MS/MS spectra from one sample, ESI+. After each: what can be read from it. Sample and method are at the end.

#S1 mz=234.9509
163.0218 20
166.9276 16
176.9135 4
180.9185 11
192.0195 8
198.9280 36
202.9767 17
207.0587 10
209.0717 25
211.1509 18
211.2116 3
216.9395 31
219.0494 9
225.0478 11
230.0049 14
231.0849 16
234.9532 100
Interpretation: Losses from the precursor: H2O to 216.9395, 2 H2O to 198.9280, 3 H2O to 180.9185. No formula scored well. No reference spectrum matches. RT 99 s.

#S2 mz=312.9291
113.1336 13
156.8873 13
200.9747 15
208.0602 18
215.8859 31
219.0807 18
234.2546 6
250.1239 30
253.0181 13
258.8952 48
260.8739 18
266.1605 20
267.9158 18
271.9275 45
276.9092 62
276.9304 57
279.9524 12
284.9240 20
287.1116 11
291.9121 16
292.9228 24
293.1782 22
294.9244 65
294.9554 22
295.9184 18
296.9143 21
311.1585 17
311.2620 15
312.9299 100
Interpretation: Likely inorganic or metal-containing ion. A better scan would help confirm this. RT 101 s.

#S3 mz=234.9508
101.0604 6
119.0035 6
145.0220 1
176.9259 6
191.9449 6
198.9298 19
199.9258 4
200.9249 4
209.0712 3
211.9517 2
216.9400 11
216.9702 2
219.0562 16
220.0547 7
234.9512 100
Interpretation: Likely inorganic or metal-containing ion. A better scan would help confirm this. RT 101 s.

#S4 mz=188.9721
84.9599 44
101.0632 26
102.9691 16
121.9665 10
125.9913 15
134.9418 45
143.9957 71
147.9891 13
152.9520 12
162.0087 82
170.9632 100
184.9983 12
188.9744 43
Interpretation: Likely inorganic or metal-containing ion. RT 102 s.

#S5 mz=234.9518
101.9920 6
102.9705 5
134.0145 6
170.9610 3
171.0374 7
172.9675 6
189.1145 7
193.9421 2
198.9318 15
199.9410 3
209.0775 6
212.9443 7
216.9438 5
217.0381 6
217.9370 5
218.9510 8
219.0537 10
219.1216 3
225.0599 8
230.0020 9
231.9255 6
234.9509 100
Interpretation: Likely inorganic or metal-containing ion. A better scan would help confirm this. RT 103 s.

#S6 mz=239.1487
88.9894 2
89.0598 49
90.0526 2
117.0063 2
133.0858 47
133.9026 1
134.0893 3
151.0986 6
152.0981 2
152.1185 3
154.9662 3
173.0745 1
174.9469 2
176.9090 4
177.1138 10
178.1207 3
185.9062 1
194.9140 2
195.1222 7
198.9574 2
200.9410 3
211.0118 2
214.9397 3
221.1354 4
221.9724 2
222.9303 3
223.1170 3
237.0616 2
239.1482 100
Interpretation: Likely pentaethylene glycol, OCCOCCOCCOCCOCCO (C10H22O6, [M+H]+). Likely class: Organooxygen compounds. RT 104 s.
Assigned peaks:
- 239.1482 C10H23O6+ (precursor)
- 223.1170 C9H19O6+ (CH4 lost)
- 195.1222 C8H19O5+ (C2H4O lost)
- 177.1138 C8H17O4+ (*CCOCCOCCOCCO)
- 133.0858 C6H13O3+ (*CCOCCOCCO)
- 89.0598 C4H9O2+ (*CCOCCO)
Ranked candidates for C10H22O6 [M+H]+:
- pentaethylene glycol, OCCOCCOCCOCCOCCO: 85%
- something else: 15%

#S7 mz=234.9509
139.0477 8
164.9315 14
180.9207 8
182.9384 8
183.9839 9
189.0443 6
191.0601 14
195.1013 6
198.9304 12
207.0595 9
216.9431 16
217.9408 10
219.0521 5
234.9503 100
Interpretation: Likely inorganic or metal-containing ion. A better scan would help confirm this. RT 104 s.

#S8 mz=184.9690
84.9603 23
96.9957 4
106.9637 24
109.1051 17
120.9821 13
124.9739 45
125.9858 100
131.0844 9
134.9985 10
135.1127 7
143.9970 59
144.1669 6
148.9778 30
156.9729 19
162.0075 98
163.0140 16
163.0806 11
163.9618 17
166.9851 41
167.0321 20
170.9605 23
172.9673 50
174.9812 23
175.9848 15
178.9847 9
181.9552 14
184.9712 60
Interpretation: Likely inorganic or metal-containing ion. A better scan would help confirm this. RT 104 s.

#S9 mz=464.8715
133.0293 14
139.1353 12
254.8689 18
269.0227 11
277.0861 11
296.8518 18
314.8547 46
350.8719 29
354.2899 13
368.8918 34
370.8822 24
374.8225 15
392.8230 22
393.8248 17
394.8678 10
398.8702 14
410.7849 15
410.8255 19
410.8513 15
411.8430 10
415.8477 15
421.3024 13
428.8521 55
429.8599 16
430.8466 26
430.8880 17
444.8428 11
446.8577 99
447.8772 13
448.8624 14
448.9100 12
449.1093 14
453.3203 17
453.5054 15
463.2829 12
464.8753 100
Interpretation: Losses from the precursor: H2O to 446.8577, 2 H2O to 428.8521. No formula scored well. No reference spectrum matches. RT 105 s.

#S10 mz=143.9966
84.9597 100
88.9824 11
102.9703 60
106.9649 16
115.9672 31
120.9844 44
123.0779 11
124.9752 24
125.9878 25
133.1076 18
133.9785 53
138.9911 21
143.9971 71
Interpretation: Likely inorganic or metal-containing ion. RT 105 s.

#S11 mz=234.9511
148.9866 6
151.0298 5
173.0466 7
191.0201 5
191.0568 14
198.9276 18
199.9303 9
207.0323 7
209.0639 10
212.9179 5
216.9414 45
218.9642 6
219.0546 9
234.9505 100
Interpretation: Likely inorganic or metal-containing ion. A better scan would help confirm this. RT 106 s.

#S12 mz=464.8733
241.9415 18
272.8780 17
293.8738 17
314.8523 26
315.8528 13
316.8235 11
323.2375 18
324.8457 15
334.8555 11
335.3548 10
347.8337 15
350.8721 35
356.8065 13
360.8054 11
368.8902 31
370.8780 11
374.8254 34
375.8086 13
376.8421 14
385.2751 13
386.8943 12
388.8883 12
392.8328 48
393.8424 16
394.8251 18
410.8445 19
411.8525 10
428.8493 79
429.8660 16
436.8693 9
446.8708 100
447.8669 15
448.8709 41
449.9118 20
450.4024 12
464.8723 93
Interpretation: Losses from the precursor: 2 H2O to 428.8493, 3 H2O to 410.8445. No formula scored well. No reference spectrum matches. RT 106 s.

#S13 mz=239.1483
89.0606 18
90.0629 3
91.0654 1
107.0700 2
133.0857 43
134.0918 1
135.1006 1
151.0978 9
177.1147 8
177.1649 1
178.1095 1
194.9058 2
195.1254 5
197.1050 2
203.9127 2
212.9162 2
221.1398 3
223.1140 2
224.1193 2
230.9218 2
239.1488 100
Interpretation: Likely pentaethylene glycol, OCCOCCOCCOCCOCCO (C10H22O6, [M+H]+). Likely class: Organooxygen compounds. A better scan would help confirm this. RT 107 s.
Assigned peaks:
- 239.1488 C10H23O6+ (precursor)
- 221.1398 C10H21O5+ (H2O lost)
- 151.0978 C6H15O4+ (*OCCOCCOCCO)
- 133.0857 C6H13O3+ (*CCOCCOCCO)
- 107.0700 C4H11O3+ (*OCCOCCO)
- 89.0606 C4H9O2+ (*CCOCCO)
Ranked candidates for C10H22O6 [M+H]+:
- pentaethylene glycol, OCCOCCOCCOCCOCCO: 86%
- something else: 14%

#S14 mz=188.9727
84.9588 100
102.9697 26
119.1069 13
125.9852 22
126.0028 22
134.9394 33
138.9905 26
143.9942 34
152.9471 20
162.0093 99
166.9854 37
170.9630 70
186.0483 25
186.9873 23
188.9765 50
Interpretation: Likely inorganic or metal-containing ion. RT 108 s.

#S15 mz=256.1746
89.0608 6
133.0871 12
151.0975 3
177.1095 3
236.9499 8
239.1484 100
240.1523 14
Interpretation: Likely pentaethylene glycol, OCCOCCOCCOCCOCCO (C10H22O6, [M+NH4]+). Likely class: Organooxygen compounds. RT 109 s.
Assigned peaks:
- 239.1484 C10H23O6+ (NH3 lost)
- 133.0871 C6H13O3+ (*CCOCCOCCO)
- 89.0608 C4H9O2+ (*CCOCCO)
Ranked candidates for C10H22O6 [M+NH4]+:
- pentaethylene glycol, OCCOCCOCCOCCOCCO: 88%
- something else: 12%

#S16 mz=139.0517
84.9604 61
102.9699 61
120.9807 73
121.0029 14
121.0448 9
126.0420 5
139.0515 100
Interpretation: Likely inorganic or metal-containing ion. A better scan would help confirm this. RT 109 s.

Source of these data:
Source: Homo sapiens
Acquired on: maXis
Study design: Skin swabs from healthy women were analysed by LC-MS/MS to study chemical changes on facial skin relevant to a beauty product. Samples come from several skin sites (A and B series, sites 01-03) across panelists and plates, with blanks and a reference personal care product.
Extract: ethanol-water 1:1
Clinical group: healthy
Method: C18 reverse phase, ESI positive, maXis
Material: facial skin swab
Data set: Shiseido skin samples
MassIVE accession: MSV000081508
